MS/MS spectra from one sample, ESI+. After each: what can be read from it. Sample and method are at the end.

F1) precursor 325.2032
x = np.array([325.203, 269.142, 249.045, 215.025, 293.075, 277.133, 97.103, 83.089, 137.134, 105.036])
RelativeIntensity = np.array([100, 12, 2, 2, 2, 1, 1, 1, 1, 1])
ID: Losses from the precursor: C4H8 to 269.142. Small ions: 97.103 C7H13+. Tentative formulas, best first: C15H33O5S+, score 0.19; C18H29O5+, score 0.11. Eluted at 7.4 min.

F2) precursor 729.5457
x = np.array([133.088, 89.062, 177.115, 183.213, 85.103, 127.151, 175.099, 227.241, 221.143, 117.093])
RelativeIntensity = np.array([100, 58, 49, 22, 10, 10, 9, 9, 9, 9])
ion = ["C6H13O3+", "C4H9O2+", "C8H17O4+", "C13H27+", "C6H13+", "C9H19+", "C8H15O4+", "C15H31O+", "", "C6H13O2+"]
ID: Ion formula probably C37H77O13+. This ion alone may not settle the call. (p = 0.69). Eluted at 7.4 min.

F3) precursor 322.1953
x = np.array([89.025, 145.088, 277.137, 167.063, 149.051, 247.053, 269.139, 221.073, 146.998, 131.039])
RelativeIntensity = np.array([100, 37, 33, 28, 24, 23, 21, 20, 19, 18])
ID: Losses from the precursor: C2H7N to 277.137. Eluted at 7.5 min.

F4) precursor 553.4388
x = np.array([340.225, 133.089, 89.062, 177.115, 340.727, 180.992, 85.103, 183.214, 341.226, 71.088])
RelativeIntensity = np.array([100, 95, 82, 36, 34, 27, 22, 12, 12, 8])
ion = ["", "C6H13O3+", "C4H9O2+", "C8H17O4+", "", "", "C6H13+", "C13H27+", "", "C5H11+"]
ID: Ion formula probably C29H61O9+. This scan alone may not settle the call. (p = 0.64). Eluted at 7.5 min.
Structure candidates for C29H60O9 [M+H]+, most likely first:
- CCCCCCCCCCCCCOCCOCCOCCOCCOCCOCCOCCOCCO (0.13)
- other (0.87)

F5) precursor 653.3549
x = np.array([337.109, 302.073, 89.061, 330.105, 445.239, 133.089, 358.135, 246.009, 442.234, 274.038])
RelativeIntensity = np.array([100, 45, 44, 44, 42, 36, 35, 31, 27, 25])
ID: Small ions: 89.061 C4H9O2+. Possible markers: 89.061 (polyethylene glycol unit). Eluted at 7.5 min.

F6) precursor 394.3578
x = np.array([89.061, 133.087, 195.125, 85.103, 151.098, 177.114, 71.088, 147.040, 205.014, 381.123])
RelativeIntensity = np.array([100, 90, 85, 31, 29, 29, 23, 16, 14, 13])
ion = ["", "", "C8H19O5+", "C6H13+", "C6H15O4+", "", "C5H11+", "", "", ""]
ID: [M+NH4]+ of C21H44O5; a weak lead is 2-[2-[2-(2-tridecoxyethoxy)ethoxy]ethoxy]ethanol, CCCCCCCCCCCCCOCCOCCOCCOCCO or something close to it. This scan alone may not settle the call. (p = 0.56). Eluted at 7.5 min.
Structure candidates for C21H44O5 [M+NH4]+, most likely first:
- 2-[2-[2-(2-tridecoxyethoxy)ethoxy]ethoxy]ethanol, CCCCCCCCCCCCCOCCOCCOCCOCCO (0.56)
- other (0.44)

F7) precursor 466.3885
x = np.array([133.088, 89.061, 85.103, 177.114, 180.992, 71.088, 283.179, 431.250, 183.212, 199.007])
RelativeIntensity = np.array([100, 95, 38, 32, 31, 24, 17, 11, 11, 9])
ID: Small ions: 89.061 C4H9O2+, 85.103 C6H13+, 71.088 C5H11+. Possible markers: 89.061 (polyethylene glycol unit). Eluted at 7.6 min.

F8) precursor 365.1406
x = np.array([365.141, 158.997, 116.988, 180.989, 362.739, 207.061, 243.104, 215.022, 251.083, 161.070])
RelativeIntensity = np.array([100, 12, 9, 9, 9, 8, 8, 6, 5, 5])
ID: Ion formula probably C20H22NaO5+. This scan alone may not settle the call. Eluted at 7.6 min.

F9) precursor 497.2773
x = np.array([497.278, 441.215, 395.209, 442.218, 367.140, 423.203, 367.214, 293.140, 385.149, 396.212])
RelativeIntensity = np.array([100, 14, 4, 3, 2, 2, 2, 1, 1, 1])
ion = ["C24H42NaO9+ precursor", "C20H34NaO9+", "", "", "C16H24NaO8+", "C20H32NaO8+", "", "C14H22NaO5+", "C16H26NaO9+", ""]
ID: Ion formula probably C24H42NaO9+. This scan alone may not settle the call. (p = 0.66). Eluted at 7.7 min.

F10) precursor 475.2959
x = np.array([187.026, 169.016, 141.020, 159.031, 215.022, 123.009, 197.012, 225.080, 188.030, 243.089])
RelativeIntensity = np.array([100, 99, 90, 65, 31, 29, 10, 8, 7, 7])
ion = ["C7H7O6+", "C7H5O5+", "C6H5O4+", "C6H7O5+", "C8H7O7+", "", "C8H5O6+", "C11H13O5+", "", "C11H15O6+"]
ID: C24H43O9+; most likely C24H42O9 as [M+H]+. No structure assigned. This scan alone may not settle the call. (p = 0.73). Eluted at 7.7 min.

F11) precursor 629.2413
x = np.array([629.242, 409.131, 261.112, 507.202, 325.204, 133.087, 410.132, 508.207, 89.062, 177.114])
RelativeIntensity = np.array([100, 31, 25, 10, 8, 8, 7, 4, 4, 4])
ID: Ion formula probably C34H38NaO10+. (p = 0.65). Eluted at 7.8 min.

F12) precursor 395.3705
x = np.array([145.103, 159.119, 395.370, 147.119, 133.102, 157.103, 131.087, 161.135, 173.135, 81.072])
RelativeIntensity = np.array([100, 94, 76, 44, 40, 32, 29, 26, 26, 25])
ion = ["C11H13+", "C12H15+", "C29H47+ precursor", "C11H15+", "C10H13+", "C12H13+", "C10H11+", "C12H17+", "C13H17+", "C6H9+"]
ID: C29H47+; most likely C29H50O2 as [M+H-2H2O]+. No structure assigned. Class: Steroids and steroid derivatives. (p = 0.90). Eluted at 7.8 min.

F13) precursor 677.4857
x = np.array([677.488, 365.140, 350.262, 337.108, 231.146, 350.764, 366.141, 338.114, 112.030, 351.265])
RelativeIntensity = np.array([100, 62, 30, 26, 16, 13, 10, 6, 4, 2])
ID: Ion formula probably C34H70NaO11+. This ion alone may not settle the call. Eluted at 7.8 min.

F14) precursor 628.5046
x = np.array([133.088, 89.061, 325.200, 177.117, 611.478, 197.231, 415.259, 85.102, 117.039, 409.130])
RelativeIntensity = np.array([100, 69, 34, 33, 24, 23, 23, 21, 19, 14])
ion = ["C6H13O3+", "C4H9O2+", "", "", "C32H67O10+", "", "C18H39O10+", "C6H13+", "", ""]
ID: Ion formula probably C32H70NO10+. This scan alone may not settle the call. (p = 0.67). Eluted at 7.9 min.

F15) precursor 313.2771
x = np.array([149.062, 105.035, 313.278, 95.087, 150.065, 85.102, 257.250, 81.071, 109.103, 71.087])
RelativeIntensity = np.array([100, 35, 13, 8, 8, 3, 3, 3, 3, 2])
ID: The ion is C19H37O3+. This scan alone may not settle the call. Much of the strong signal is not assigned to this ion. Eluted at 7.9 min.

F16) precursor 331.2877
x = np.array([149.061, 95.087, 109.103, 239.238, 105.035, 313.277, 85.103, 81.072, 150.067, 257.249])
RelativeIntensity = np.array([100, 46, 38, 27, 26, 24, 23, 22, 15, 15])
ion = ["", "C7H11+", "C8H13+", "C16H31O+", "", "C19H37O3+", "C6H13+", "C6H9+", "", "C16H33O2+"]
ID: Ion formula probably C19H39O4+. This scan alone may not settle the call. (p = 0.89). Eluted at 7.9 min.

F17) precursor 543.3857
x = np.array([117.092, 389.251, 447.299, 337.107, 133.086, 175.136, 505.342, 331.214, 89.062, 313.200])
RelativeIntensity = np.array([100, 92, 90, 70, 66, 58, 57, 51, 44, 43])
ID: Small ions: 89.062 C4H9O2+. Possible markers: 89.062 (polyethylene glycol unit). Eluted at 8.0 min.

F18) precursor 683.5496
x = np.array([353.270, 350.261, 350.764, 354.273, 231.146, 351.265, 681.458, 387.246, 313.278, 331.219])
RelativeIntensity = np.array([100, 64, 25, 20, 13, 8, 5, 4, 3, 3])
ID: The ion is C38H76NaO8+. This scan alone may not settle the call. (p = 0.91). Eluted at 8.0 min.

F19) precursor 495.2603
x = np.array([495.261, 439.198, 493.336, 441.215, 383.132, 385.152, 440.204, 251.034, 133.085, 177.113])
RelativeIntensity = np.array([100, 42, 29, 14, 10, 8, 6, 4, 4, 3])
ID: Losses from the precursor: C4H8 to 439.198. Eluted at 8.1 min.

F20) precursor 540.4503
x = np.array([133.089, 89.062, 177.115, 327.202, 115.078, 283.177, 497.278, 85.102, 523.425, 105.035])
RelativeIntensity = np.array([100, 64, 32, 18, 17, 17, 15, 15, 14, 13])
ion = ["", "", "", "C14H31O8+", "C6H11O2+", "C12H27O7+", "", "C6H13+", "C28H59O8+", "C7H5O+"]
ID: [M+NH4]+ of C28H58O8; a weak lead is CCCCCCCCCCCCCCOCCOCCOCCOCCOCCOCCOCCO or something close to it. Class: Organooxygen compounds. This scan alone may not settle the call. (p = 0.53). Eluted at 8.1 min.
Structure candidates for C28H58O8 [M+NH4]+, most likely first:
- CCCCCCCCCCCCCCOCCOCCOCCOCCOCCOCCOCCO (0.53)
- other (0.47)

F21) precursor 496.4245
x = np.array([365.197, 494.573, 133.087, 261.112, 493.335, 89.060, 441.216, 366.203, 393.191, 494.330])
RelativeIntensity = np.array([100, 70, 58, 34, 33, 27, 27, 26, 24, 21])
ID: Ion formula probably C26H58NO7+. This scan alone may not settle the call. Much of the strong signal is not assigned to this ion. Eluted at 8.2 min.

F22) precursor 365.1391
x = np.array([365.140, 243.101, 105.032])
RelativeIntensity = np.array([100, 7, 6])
ion = ["C20H22NaO5+ precursor", "C13H16NaO3+", "C5H6NaO+"]
ID: Ion formula probably C20H22NaO5+. (p = 0.63). Eluted at 8.2 min.
Structure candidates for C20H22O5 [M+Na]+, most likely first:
- Di(propylene glycol) dibenzoate, CC(COCC(C)OC(=O)c1ccccc1)OC(=O)c1ccccc1 (0.29)
- 2-(2-benzoyloxypropoxy)propyl benzoate, CC(COC(=O)c1ccccc1)OCC(C)OC(=O)c1ccccc1 (0.09)
- 3-(3-benzoyloxypropoxy)propyl benzoate, O=C(OCCCOCCCOC(=O)c1ccccc1)c1ccccc1 (0.06)
- [2-(benzoyloxymethyl)-2-(hydroxymethyl)butyl] benzoate, CCC(CO)(COC(=O)c1ccccc1)COC(=O)c1ccccc1 (0.05)
- other (0.51)

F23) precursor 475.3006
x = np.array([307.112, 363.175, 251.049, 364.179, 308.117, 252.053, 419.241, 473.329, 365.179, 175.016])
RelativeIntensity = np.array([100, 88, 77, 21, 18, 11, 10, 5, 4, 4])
ion = ["C16H20O4P+", "C20H28O4P+", "", "", "", "", "C24H36O4P+", "", "", ""]
ID: C28H44O4P+; most likely C28H43O4P as [M+H]+. No structure assigned. Class: Organic phosphoric acids and derivatives. (p = 0.90). Eluted at 8.2 min.
Structure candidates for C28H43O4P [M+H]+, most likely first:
- bis(2,4-ditert-butylphenyl) hydrogen phosphate, CC(C)(C)c1ccc(OP(=O)(O)Oc2ccc(C(C)(C)C)cc2C(C)(C)C)c(C(C)(C)C)c1 (0.30)
- bis(2,6-ditert-butylphenyl) hydrogen phosphate, CC(C)(C)c1cccc(C(C)(C)C)c1OP(=O)(O)Oc1c(C(C)(C)C)cccc1C(C)(C)C (0.07)
- CC(C)(C)CC(C)(C)c1ccc(OP(=O)(O)Oc2ccc(C(C)(C)CC(C)(C)C)cc2)cc1 (0.04)
- bis(3,5-ditert-butylphenyl) hydrogen phosphate, CC(C)(C)c1cc(OP(=O)(O)Oc2cc(C(C)(C)C)cc(C(C)(C)C)c2)cc(C(C)(C)C)c1 (0.03)
- other (0.56)

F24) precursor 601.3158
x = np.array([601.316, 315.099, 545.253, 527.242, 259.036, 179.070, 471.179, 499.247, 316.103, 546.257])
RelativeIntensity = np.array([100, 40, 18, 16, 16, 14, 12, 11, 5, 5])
ion = ["C28H51NaO10P+ precursor", "", "C24H43NaO10P+", "C24H41NaO9P+", "", "C8H12NaO3+", "C20H33NaO9P+", "", "", ""]
ID: C28H51NaO10P+; most likely C28H51O10P as [M+Na]+. No structure assigned. This scan alone may not settle the call. (p = 0.78). Eluted at 8.2 min.

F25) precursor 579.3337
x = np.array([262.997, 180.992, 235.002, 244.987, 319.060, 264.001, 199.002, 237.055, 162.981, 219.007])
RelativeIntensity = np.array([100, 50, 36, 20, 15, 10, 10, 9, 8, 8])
ion = ["", "C4H6O6P+", "", "C8H6O7P+", "", "", "C4H8O7P+", "", "C4H4O5P+", ""]
ID: Ion formula probably C28H52O10P+. This scan alone may not settle the call. (p = 0.71). Eluted at 8.3 min.
Structure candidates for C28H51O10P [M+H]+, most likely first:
- CCCCOC(=O)CC(C(=O)OCCCC)P(=O)(OCCCC)C(CC(=O)OCCCC)C(=O)OCCCC (in silico) (0.11)
- other (0.89)

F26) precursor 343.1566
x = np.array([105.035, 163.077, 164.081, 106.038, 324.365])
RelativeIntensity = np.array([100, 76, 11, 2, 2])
ion = ["C7H5O+", "C10H11O2+", "", "", ""]
ID: Tentatively Di(propylene glycol) dibenzoate, CC(COCC(C)OC(=O)c1ccccc1)OC(=O)c1ccccc1 (C20H22O5, [M+H]+). Class: Benzene and substituted derivatives. (p = 0.61). Eluted at 8.3 min.
Structure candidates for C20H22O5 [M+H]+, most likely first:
- Di(propylene glycol) dibenzoate, CC(COCC(C)OC(=O)c1ccccc1)OC(=O)c1ccccc1 (0.61)
- 2-(2-benzoyloxypropoxy)propyl benzoate, CC(COC(=O)c1ccccc1)OCC(C)OC(=O)c1ccccc1 (0.11)
- 3-(3-benzoyloxypropoxy)propyl benzoate, O=C(OCCCOCCCOC(=O)c1ccccc1)c1ccccc1 (0.10)
- 2-(1-benzoyloxypropan-2-yloxy)propyl benzoate, CC(COC(=O)c1ccccc1)OC(C)COC(=O)c1ccccc1 (0.09)
- other (0.09)

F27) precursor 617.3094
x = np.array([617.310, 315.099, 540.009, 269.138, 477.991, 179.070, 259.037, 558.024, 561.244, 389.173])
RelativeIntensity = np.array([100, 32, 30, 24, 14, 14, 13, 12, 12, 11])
ion = ["C28H51NaO11P+ precursor", "", "", "", "", "", "", "", "C24H43NaO11P+", ""]
ID: Ion formula probably C28H51NaO11P+. (p = 0.56). Eluted at 8.4 min.

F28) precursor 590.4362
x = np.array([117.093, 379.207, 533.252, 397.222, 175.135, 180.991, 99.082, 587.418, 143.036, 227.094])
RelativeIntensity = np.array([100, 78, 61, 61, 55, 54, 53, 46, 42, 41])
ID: Unassigned. Eluted at 8.4 min.

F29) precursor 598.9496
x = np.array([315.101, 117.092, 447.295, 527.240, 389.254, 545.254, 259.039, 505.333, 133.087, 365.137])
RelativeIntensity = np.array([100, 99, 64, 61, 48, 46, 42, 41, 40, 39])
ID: Not annotated. Eluted at 8.4 min.

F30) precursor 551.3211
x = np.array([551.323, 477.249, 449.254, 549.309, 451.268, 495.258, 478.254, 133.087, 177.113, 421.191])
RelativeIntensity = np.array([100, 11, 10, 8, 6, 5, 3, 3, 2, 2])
ion = ["C28H48NaO9+ precursor", "C24H38NaO8+", "", "", "", "C24H40NaO9+", "", "C6H13O3+", "C8H17O4+", "C20H30NaO8+"]
ID: Ion formula probably C28H48NaO9+. This ion alone may not settle the call. (p = 0.66). Eluted at 8.5 min.

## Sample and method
Source: Homo sapiens
MS platform: maXis
Preparation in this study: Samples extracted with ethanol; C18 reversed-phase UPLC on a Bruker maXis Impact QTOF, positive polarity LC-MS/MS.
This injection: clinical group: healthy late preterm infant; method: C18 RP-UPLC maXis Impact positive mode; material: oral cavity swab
